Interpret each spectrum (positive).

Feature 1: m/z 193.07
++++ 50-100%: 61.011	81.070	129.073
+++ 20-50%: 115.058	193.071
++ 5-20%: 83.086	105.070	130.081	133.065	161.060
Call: Small ions: 105.070 C8H9+, 81.070 C6H9+. Observed at 142 s.

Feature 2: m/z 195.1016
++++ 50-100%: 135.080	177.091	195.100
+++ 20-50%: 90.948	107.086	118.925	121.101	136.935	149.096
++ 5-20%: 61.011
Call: Small ions: 107.086 C8H11+. Observed at 142 s.

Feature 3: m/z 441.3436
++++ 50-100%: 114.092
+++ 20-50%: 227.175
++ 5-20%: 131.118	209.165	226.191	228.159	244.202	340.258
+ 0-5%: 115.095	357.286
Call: Small ions: 131.118 C6H15N2O+, 114.092 C6H12NO+. Observed at 143 s.

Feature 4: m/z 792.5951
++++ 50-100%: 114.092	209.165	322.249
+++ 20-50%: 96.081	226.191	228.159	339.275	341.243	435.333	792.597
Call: Small ions: 114.092 C6H12NO+, 96.081 C6H10N+. Observed at 144 s.

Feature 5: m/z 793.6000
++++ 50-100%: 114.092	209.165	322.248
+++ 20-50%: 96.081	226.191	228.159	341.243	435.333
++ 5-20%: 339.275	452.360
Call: Small ions: 114.092 C6H12NO+, 96.081 C6H10N+. Observed at 144 s.

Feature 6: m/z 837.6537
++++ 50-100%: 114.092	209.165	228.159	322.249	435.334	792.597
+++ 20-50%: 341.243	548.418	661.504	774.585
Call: Small ions: 114.092 C6H12NO+. Observed at 144 s.

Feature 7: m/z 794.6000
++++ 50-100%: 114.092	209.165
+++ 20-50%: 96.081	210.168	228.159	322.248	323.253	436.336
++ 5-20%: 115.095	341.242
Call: Small ions: 114.092 C6H12NO+, 96.081 C6H10N+. Observed at 145 s.

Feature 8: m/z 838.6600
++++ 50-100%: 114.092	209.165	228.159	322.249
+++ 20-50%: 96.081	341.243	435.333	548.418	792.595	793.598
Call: Small ions: 114.092 C6H12NO+, 96.081 C6H10N+. Observed at 145 s.

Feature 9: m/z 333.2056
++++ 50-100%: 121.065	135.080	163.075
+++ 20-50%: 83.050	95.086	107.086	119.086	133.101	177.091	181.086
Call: Small ions: 121.065 C8H9O+, 119.086 C9H11+, 107.086 C8H11+, 95.086 C7H11+, 83.050 C5H7O+. Observed at 146 s.

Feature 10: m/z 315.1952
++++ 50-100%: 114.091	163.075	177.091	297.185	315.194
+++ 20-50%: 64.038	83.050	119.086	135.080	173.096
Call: Small ions: 119.086 C9H11+, 114.091 C6H12NO+, 83.050 C5H7O+. Observed at 146 s.

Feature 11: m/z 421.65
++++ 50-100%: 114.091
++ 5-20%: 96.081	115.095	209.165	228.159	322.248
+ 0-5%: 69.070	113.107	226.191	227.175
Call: Small ions: 114.091 C6H12NO+, 96.081 C6H10N+. Observed at 146 s.

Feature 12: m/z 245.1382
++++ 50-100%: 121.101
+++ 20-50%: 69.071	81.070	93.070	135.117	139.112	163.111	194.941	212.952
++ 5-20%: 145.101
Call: Small ions: 139.112 C9H15O+, 93.070 C7H9+, 81.070 C6H9+, 69.071 C5H9+. Observed at 148 s.

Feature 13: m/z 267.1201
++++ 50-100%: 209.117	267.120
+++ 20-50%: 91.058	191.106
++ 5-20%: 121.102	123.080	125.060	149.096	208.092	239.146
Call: Small ions: 125.060 C7H9O2+, 123.080 C8H11O+. Observed at 148 s.

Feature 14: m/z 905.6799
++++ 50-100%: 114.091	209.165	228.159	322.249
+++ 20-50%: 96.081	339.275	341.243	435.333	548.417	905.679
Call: Small ions: 114.091 C6H12NO+, 96.081 C6H10N+. Observed at 150 s.

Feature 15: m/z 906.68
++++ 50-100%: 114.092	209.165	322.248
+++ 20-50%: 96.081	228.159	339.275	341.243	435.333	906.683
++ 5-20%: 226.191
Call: Small ions: 114.092 C6H12NO+, 96.081 C6H10N+. Observed at 151 s.

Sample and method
Organism: Euphorbiaceae
Acquired on: Q-Exactive Plus
Preparation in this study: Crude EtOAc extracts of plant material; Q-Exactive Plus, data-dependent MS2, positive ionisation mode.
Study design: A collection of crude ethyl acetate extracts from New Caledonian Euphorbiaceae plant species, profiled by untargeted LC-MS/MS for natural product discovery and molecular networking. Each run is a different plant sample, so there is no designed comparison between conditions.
Extract: ethyl acetate
Material: plant crude extract
Method: Q-Exactive Plus, ddMS2, positive mode
Setting: New Caledonia
Title: New Caledonian Euphorbiaceae part1
